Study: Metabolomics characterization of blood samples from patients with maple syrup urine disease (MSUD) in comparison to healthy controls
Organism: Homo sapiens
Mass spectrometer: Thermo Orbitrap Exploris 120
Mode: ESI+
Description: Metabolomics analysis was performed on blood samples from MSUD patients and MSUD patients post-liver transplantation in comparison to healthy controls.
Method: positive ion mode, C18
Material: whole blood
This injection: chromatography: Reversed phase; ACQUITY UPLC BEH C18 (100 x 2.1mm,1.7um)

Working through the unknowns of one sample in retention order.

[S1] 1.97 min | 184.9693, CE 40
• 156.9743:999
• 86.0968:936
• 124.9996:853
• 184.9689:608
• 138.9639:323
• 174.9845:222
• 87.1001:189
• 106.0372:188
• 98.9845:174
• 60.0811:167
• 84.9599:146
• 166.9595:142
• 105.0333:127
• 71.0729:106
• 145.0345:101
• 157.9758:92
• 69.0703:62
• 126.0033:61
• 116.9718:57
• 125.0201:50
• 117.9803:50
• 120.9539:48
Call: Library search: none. No formula scored well. Neutral losses: H2O to 166.9595, CO to 156.9743, CH2O2 to 138.9639.

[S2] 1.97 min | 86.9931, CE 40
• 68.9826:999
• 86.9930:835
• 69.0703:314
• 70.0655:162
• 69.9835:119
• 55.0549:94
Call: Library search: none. No formula scored well. Neutral losses: H2O to 68.9826.

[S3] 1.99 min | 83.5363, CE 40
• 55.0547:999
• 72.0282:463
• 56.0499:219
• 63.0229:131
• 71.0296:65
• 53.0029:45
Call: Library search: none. No formula scored well. The spectrum may be mixed.

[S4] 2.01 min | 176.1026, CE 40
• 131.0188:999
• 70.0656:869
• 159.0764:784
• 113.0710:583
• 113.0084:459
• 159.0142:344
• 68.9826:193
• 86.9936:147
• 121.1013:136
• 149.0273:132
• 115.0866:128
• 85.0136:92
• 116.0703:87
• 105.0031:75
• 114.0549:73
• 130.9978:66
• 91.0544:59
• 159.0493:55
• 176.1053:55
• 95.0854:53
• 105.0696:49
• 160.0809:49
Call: Best structure, with high confidence: Citrulline, NC(=O)NCCCC(N)C(=O)O (C6H13N3O3, [M+H]+). Much of the strong signal is not assigned to this ion.

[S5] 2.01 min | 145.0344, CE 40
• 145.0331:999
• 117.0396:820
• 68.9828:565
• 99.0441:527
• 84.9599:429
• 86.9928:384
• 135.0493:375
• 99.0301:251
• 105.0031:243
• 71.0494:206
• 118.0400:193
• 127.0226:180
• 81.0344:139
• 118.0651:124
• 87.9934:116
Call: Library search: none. No formula scored well. Neutral losses: CO to 117.0396, CH2O2 to 99.0301. The spectrum may be mixed.

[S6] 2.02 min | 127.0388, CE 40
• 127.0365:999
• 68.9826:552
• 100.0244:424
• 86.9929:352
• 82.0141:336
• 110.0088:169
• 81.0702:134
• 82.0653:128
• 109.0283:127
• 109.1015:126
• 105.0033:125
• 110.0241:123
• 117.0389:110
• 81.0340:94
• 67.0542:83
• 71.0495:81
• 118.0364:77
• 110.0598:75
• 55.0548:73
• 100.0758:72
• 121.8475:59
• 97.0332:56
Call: Probably not a sample metabolite as such: magnesium adduct ion, MgC8H7+. (p = 0.51) The spectrum may be mixed.

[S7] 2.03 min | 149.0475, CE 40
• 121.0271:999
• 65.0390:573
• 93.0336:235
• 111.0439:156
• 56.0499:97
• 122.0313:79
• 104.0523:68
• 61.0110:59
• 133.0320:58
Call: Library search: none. No formula scored well. Low-mass fragments fit 93.0336 C6H5O+, 56.0499 C3H6N+. The spectrum may be mixed.

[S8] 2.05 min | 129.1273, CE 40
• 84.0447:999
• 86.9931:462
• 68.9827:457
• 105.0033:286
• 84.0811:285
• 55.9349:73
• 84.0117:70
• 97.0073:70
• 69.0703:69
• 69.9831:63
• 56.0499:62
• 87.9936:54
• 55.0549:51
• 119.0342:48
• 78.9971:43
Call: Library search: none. No formula scored well. Low-mass fragments fit 84.0811 C5H10N+, 69.0703 C5H9+, 56.0499 C3H6N+. Commonly read as 84.0811 (lysine or pipecolate immonium), though other structures fit. The spectrum may be mixed.
